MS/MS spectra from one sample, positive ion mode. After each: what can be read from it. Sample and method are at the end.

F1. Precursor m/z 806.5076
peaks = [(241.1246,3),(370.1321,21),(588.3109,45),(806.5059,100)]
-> C48H69N3NaO6+; most likely C48H69N3O6 as [M+Na]+. No structure assigned. This scan alone may not settle the call. Estimated probability 0.75. It comes off at 14.4 min.
Structure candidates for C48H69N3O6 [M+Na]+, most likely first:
- Irganox 3114, CC(C)(C)c1cc(Cn2c(=O)n(Cc3cc(C(C)(C)C)c(O)c(C(C)(C)C)c3)c(=O)n(Cc3cc(C(C)(C)C)c(O)c(C(C)(C)C)c3)c2=O)cc(C(C)(C)C)c1O 30%
- none of these 70%
Peak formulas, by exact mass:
- 806.5059 = C48H69N3NaO6+ (precursor)
- 588.3109 = C37H43NNaO4+

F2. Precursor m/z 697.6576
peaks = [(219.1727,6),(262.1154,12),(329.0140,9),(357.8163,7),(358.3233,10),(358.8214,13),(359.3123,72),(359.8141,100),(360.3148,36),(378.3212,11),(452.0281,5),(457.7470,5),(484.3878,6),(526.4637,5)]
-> Composition C44H86N2NaO2+; not identified further. Another ion of the same compound would help confirm this. Much of the strong signal is not assigned to this ion. It comes off at 13.8 min.

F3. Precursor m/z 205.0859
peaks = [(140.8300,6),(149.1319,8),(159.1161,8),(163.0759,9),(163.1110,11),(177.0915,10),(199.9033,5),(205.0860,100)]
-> Tentative composition C12H13O3+. It comes off at 14.9 min.

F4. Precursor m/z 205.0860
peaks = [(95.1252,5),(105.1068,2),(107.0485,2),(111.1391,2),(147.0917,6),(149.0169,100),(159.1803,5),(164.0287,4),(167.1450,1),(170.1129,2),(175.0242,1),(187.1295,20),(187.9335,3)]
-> Tentative composition C12H13O3+. This scan alone may not settle the call. Much of the strong signal is not assigned to this ion. It comes off at 14.2 min.

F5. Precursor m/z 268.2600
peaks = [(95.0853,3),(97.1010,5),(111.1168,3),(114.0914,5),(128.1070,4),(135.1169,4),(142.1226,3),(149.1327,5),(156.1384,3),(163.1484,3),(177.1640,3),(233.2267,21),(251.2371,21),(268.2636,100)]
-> No annotation. It comes off at 13.9 min.

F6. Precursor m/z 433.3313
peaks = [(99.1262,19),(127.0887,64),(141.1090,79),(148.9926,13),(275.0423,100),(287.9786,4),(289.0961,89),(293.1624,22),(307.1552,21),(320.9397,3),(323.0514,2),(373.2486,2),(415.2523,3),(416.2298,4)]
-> Tentative composition C27H45O4+. This scan alone may not settle the call. Much of the strong signal is not assigned to this ion. It comes off at 14.5 min.

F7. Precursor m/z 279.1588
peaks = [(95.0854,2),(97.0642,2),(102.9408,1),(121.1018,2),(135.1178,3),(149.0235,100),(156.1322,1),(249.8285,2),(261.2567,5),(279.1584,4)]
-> Likely Dibutyl phthalate, CCCCOC(=O)c1ccccc1C(=O)OCCCC or a close isomer (C16H22O4, [M+H]+). Estimated probability 0.71. It comes off at 13.9 min.
Structure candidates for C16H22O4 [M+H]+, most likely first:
- Dibutyl phthalate, CCCCOC(=O)c1ccccc1C(=O)OCCCC 71%
- none of these 29%
Peak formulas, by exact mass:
- 279.1584 = C16H23O4+ (precursor)
- 149.0235 = C8H5O3+

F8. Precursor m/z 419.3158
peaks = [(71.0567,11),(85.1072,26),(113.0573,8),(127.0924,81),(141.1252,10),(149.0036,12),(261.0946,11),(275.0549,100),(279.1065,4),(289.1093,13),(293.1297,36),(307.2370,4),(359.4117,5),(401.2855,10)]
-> Composition C26H43O4+; not identified further. This scan alone may not settle the call. Much of the strong signal is not assigned to this ion. It comes off at 13.3 min.

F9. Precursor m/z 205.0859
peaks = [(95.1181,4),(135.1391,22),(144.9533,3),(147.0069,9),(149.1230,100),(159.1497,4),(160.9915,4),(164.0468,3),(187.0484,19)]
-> Composition C12H13O3+; not identified further. This scan alone may not settle the call. Much of the strong signal is not assigned to this ion. It comes off at 14.0 min.

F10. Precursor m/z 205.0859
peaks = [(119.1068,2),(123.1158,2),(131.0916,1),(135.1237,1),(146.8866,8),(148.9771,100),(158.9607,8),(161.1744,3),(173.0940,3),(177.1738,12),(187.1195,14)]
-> Tentative composition C12H13O3+. This scan alone may not settle the call. Much of the strong signal is not assigned to this ion. It comes off at 14.9 min.

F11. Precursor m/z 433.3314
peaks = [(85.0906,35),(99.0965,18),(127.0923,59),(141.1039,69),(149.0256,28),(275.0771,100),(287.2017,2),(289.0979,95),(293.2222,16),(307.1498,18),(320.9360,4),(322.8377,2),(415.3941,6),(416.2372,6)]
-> Tentative composition C27H45O4+. This scan alone may not settle the call. Much of the strong signal is not assigned to this ion. It comes off at 14.9 min.

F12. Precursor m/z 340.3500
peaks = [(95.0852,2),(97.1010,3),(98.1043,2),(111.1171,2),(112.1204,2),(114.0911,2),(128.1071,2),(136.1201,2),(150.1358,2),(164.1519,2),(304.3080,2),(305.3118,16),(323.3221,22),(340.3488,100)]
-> Fragments with one fitting formula: 128.1071 C7H14NO+, 111.1171 C8H15+, 97.1010 C7H13+, 95.0852 C7H11+. It comes off at 13.9 min.

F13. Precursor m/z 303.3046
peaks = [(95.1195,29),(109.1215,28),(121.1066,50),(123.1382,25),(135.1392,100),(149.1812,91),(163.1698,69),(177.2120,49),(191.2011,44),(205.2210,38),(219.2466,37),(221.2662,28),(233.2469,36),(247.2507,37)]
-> Composition C22H39+; not identified further. This scan alone may not settle the call. Much of the strong signal is not assigned to this ion. It comes off at 13.7 min.

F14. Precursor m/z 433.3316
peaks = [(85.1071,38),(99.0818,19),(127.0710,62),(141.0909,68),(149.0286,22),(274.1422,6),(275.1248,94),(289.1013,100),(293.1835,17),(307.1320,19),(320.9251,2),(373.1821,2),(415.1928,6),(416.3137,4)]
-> Tentative composition C27H45O4+. This scan alone may not settle the call. Much of the strong signal is not assigned to this ion. It comes off at 14.7 min.

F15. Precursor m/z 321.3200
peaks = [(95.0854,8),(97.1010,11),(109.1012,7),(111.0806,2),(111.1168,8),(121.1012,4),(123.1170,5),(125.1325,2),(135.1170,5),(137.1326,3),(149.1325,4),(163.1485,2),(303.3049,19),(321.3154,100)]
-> Fragments with one fitting formula: 121.1012 C9H13+, 111.1168 C8H15+, 111.0806 C7H11O+, 109.1012 C8H13+, 97.1010 C7H13+, 95.0854 C7H11+. It comes off at 14.0 min.

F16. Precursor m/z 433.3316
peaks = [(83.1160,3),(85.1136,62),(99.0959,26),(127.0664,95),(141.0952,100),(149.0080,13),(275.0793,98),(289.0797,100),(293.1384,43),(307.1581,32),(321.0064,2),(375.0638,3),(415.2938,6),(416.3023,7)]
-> Tentative composition C27H45O4+. This scan alone may not settle the call. Much of the strong signal is not assigned to this ion. It comes off at 14.2 min.

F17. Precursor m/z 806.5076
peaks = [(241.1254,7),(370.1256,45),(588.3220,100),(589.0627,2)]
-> C48H69N3NaO6+; most likely C48H69N3O6 as [M+Na]+. No structure assigned. This scan alone may not settle the call. Estimated probability 0.75. It comes off at 14.2 min.
Structure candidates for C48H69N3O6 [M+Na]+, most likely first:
- Irganox 3114, CC(C)(C)c1cc(Cn2c(=O)n(Cc3cc(C(C)(C)C)c(O)c(C(C)(C)C)c3)c(=O)n(Cc3cc(C(C)(C)C)c(O)c(C(C)(C)C)c3)c2=O)cc(C(C)(C)C)c1O 30%
- none of these 70%
Peak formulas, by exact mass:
- 370.1256 = C18H21NNaO6+

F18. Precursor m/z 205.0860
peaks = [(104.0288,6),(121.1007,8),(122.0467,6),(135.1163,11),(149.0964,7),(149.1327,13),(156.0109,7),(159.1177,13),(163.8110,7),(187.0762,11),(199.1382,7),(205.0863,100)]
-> Tentative composition C12H13O3+. It comes off at 14.5 min.

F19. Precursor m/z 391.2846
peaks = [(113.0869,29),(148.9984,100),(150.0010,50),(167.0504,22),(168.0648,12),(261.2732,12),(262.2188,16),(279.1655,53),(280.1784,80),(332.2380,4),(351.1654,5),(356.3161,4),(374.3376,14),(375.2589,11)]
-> Tentative composition C24H39O4+. This scan alone may not settle the call. Much of the strong signal is not assigned to this ion. It comes off at 13.2 min.

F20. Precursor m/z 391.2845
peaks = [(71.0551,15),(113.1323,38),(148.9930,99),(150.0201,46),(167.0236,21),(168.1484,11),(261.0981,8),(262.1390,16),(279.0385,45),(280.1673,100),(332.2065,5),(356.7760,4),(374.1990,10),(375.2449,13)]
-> Tentative composition C24H39O4+. Much of the strong signal is not assigned to this ion. It comes off at 13.7 min.

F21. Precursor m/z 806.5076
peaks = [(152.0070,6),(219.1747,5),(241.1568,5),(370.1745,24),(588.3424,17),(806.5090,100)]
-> [M+Na]+ of C48H69N3O6; a weak lead is CC(C)Cc1cc(Cn2c(=O)n(Cc3cc(CC(C)C)c(O)c(C(C)(C)C)c3)c(=O)n(Cc3cc(CC(C)C)c(O)c(C(C)(C)C)c3)c2=O)cc(C(C)(C)C)c1O or something close to it. Estimated probability 0.51. It comes off at 14.4 min.
Structure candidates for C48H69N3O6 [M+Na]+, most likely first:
- Irganox 3114, CC(C)(C)c1cc(Cn2c(=O)n(Cc3cc(C(C)(C)C)c(O)c(C(C)(C)C)c3)c(=O)n(Cc3cc(C(C)(C)C)c(O)c(C(C)(C)C)c3)c2=O)cc(C(C)(C)C)c1O 30%
- CC(C)Cc1cc(Cn2c(=O)n(Cc3cc(CC(C)C)c(O)c(C(C)(C)C)c3)c(=O)n(Cc3cc(CC(C)C)c(O)c(C(C)(C)C)c3)c2=O)cc(C(C)(C)C)c1O 3%
- none of these 67%
Peak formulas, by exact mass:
- 806.5090 = C48H69N3NaO6+ (precursor)
- 370.1745 = C18H25N3NaO4+
- 241.1568 = C15H22NaO+
- 219.1747 = C15H23O+
- 152.0070 = C3H3N3NaO3+

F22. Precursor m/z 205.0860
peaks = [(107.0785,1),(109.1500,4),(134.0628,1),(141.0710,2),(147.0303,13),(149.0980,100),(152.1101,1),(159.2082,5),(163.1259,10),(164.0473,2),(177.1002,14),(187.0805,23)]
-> Tentative composition C12H13O3+. Much of the strong signal is not assigned to this ion. It comes off at 14.5 min.

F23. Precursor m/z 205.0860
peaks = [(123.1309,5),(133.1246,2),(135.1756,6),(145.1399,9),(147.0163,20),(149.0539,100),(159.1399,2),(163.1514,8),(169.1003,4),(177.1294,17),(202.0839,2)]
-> Composition C12H13O3+; not identified further. This scan alone may not settle the call. Much of the strong signal is not assigned to this ion. It comes off at 13.3 min.

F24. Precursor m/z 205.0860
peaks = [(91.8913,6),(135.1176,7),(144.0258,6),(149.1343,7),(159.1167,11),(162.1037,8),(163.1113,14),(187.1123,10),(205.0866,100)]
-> Tentative composition C12H13O3+. This scan alone may not settle the call. It comes off at 13.3 min.

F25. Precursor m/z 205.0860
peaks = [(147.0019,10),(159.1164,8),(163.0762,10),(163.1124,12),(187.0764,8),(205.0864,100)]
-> C12H13O3+; most likely C12H12O3 as [M+H]+. No structure assigned. It comes off at 13.5 min.

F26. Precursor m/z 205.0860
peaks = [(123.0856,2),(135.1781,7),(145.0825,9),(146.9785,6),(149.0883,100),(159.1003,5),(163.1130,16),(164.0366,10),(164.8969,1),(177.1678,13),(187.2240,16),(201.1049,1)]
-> Tentative composition C12H13O3+. This scan alone may not settle the call. Much of the strong signal is not assigned to this ion. It comes off at 13.2 min.

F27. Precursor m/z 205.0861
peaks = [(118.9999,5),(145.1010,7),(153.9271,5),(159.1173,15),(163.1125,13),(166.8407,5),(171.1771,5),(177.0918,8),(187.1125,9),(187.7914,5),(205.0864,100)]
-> Tentative composition C12H13O3+. This scan alone may not settle the call. It comes off at 14.7 min.

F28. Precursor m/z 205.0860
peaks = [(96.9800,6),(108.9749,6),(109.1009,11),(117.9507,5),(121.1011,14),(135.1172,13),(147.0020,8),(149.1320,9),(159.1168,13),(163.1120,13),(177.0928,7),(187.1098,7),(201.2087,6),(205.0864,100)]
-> Tentative composition C12H13O3+. This scan alone may not settle the call. It comes off at 14.2 min.

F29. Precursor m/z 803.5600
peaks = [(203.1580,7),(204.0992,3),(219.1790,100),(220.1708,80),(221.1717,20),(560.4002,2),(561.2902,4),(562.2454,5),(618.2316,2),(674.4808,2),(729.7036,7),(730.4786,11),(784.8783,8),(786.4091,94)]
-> Tentative composition C48H73N4O6+. The selected precursor is its M+2 isotope peak. It comes off at 14.3 min.

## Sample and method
MS platform: LTQ Velos ETD
Run type: pooled QC
Method: lipidomics LC-MS/MS positive mode
Data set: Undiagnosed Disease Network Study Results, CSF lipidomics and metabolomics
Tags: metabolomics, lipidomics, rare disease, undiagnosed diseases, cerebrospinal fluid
